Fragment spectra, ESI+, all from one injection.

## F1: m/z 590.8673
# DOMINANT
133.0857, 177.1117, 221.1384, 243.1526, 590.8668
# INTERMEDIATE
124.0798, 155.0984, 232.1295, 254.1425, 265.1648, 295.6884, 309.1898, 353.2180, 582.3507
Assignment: Unassigned. RT = 251 s

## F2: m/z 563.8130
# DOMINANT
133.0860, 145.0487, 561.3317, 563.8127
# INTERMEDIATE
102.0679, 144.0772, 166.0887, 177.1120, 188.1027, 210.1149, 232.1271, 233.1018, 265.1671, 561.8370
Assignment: Small ions: 133.0860 C6H13O3+. Possible markers: 133.0860 (polyethylene glycol unit). RT = 253 s

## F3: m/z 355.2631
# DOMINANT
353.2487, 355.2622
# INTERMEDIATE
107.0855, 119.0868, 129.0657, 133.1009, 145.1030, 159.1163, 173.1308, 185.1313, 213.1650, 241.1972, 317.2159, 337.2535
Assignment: Small ions: 159.1163 C12H15+, 133.1009 C10H13+, 129.0657 C5H9N2O2+, 107.0855 C8H11+. RT = 266 s

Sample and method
Source: Homo sapiens
Instrument: maXis
Study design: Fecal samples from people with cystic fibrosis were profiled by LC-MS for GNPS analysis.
Clinical group: cystic fibrosis
Material: feces
Data set: CF Fecal study
